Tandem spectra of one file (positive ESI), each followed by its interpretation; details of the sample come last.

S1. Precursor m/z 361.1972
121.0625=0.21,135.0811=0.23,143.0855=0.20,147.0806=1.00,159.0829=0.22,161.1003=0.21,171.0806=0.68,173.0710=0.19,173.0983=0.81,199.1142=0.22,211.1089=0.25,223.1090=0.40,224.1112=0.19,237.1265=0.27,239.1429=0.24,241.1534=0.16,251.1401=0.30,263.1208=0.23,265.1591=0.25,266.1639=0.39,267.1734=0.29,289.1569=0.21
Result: [M+H]+ of C21H28O5; probably prednisolone, CC12C=CC(=O)C=C1CCC1C2C(O)CC2(C)C1CCC2(O)C(=O)CO or a near isomer. RT = 223 s.
Fragment ions: 289.1569 C21H21O+; 267.1734 C19H23O+; 265.1591 C19H21O+; 251.1401 C18H19O+; 239.1429 C17H19O+; 211.1089 C15H15O+; 171.0806 C12H11O+; 147.0806 C10H11O+; 143.0855 C11H11+; 135.0811 C9H11O+
Structure candidates for C21H28O5 [M+H]+, most likely first: prednisolone, CC12C=CC(=O)C=C1CCC1C2C(O)CC2(C)C1CCC2(O)C(=O)CO 0.40; CC12C=CC(=O)C=C1C(O)CC1C2CCC2(C)C1CCC2(O)C(=O)CO 0.14; CC12C=CC(=O)C=C1CCC1C2CCC2(C)C(O)(C(=O)CO)CCC12O 0.08; CC1CC2C3CCC4=CC(=O)C=CC4(C)C3C(O)CC2(O)C1C(=O)CO 0.08; CC12C=CC(=O)C=C1CC(O)C1C2CCC2(C)C1CCC2(O)C(=O)CO 0.07; something else 0.23

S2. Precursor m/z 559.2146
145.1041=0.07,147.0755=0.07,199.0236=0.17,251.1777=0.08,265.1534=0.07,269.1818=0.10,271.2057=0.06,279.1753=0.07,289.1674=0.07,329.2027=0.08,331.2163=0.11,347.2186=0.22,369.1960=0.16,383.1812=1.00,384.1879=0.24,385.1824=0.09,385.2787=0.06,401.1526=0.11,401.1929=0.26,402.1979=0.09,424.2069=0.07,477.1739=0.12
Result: Tentatively CC12C=CC(=O)C=C1CCC1C2C(O)CC2(C)C1CCC2(O)C(=O)COC1OC(C(=O)O)C(O)C(O)C1O or a related isomer (C27H36O11, [M+Na]+). Likely class: Steroids and steroid derivatives. This ion alone may not settle the call. RT = 225 s.
Fragment ions: 401.1526 C20H26NaO7+; 383.1812 C21H28NaO5+; 279.1753 C20H23O+; 271.2057 C19H27O+; 265.1534 C17H22NaO+; 199.0236 C8H7O6+

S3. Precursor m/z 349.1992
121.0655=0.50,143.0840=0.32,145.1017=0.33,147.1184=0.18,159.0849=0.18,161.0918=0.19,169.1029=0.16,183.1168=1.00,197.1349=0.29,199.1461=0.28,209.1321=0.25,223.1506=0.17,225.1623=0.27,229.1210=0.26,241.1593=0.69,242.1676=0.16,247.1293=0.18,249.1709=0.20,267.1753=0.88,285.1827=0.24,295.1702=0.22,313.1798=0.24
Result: Ion C20H29O5+, likely [M+H]+ of C20H28O5; structure open. RT = 261 s.
Fragment ions: 313.1798 C20H25O3+; 295.1702 C20H23O2+; 285.1827 C19H25O2+; 267.1753 C19H23O+; 249.1709 C12H25O5+; 247.1293 C15H19O3+; 241.1593 C17H21O+; 229.1210 C15H17O2+; 225.1623 C17H21+; 199.1461 C15H19+; 183.1168 C14H15+; 145.1017 C11H13+; 143.0840 C11H11+; 121.0655 C8H9O+
Structure candidates for C20H28O5 [M+H]+, most likely first: CC12CCC(=O)C=C1CCC1C2C(O)CC2(C)C1CCC2(O)C(=O)O 0.44; CC12C(=CC(=O)CC1O)CCC1C2CCC2(C)C1CCC2(O)C(=O)O 0.15; CC12CCC(=O)C=C1CCC1C3CCC(O)(C(=O)CO)C3CC(O)C12 0.08; CC(=O)C1(O)CCC2C3CCC4=CC(=O)OC(O)C4(C)C3CCC21C 0.04; something else 0.29

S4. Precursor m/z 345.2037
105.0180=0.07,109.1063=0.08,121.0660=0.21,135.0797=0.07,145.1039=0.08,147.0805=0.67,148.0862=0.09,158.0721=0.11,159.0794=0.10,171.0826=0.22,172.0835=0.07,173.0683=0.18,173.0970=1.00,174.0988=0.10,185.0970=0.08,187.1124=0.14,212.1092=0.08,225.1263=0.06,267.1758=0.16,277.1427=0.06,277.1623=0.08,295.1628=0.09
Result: Ion C21H29O4+, likely [M+H]+ of C21H28O4; structure open. Likely class: Steroids and steroid derivatives. RT = 316 s.
Fragment ions: 277.1427 C16H21O4+; 267.1758 C19H23O+; 225.1263 C16H17O+; 187.1124 C13H15O+; 185.0970 C13H13O+; 173.0970 C12H13O+; 159.0794 C11H11O+; 147.0805 C10H11O+; 135.0797 C9H11O+; 121.0660 C8H9O+; 105.0180 C3H5O4+
Structure candidates, most likely first: Deprodone, CC(=O)C1(O)CCC2C3CCC4=CC(=O)C=CC4(C)C3C(O)CC21C as [M+H]+ 0.27; CC1(O)OCC23CC(O)C4C(CCC5=CC(=O)C=CC54C)C2CCC13 as [M+H]+ 0.08; CC(=O)OC1CCC2C3CCC4=CC(=O)C=CC4(C)C3C(O)CC12C as [M+H]+ 0.05; 20beta-Dihydroprednisolone, CC12C=CC(=O)C=C1CCC1C2C(O)CC2(C)C1CCC2(O)C(O)CO as [M+H-H2O]+ 0.04; something else 0.56

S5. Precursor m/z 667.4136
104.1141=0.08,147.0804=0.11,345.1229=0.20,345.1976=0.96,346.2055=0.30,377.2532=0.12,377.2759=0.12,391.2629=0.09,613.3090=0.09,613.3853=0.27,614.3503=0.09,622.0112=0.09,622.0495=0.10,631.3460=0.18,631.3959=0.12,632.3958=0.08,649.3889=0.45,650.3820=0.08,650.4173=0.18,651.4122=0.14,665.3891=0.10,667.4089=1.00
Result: Mass differences fit 2 H2O to 631.3959, 3 H2O to 613.3853. RT = 405 s

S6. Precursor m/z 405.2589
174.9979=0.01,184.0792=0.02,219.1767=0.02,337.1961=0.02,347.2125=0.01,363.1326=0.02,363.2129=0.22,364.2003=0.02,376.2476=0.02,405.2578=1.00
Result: Tentative formulas, best first: C19H37N2O7+ 0.13. Mass differences fit C3H6 to 363.2129. RT = 420 s

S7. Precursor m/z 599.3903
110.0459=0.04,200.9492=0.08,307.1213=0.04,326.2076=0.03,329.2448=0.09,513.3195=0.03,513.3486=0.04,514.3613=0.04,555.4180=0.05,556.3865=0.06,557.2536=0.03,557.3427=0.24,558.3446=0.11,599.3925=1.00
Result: Mass differences fit C3H6 to 557.3427, HNCO to 556.3865. RT = 480 s

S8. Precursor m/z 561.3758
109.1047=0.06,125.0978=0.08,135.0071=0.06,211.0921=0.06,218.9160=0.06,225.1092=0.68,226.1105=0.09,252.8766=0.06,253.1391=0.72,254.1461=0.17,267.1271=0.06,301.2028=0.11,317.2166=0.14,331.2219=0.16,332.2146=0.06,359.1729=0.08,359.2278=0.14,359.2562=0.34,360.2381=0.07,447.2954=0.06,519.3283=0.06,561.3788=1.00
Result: Tentative composition C31H54NaO7+. A better scan would help confirm this. RT = 488 s.
Fragment ions: 561.3788 C31H54NaO7+ precursor; 519.3283 C28H48NaO7+; 301.2028 C16H29O5+; 253.1391 C12H22NaO4+; 211.0921 C9H16NaO4+

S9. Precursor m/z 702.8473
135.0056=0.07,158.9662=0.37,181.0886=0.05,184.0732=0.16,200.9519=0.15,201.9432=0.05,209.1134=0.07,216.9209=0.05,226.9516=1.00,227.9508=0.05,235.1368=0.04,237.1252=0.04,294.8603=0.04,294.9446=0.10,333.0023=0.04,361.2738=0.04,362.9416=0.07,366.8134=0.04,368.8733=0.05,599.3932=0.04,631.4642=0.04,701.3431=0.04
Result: Probably not a sample metabolite as such: salt cluster ion, C7H14O21P2Na9+. A better scan would help confirm this. RT = 546 s

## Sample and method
Source given for the study: animalia
Mass spectrometer: maXis
Preparation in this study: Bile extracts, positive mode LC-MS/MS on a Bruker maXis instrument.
Material: bile
Method: positive mode LC-MS/MS, maXis
Title: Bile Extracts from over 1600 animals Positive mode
Tags: Bile Acids, Animals, Bile Salts
Repository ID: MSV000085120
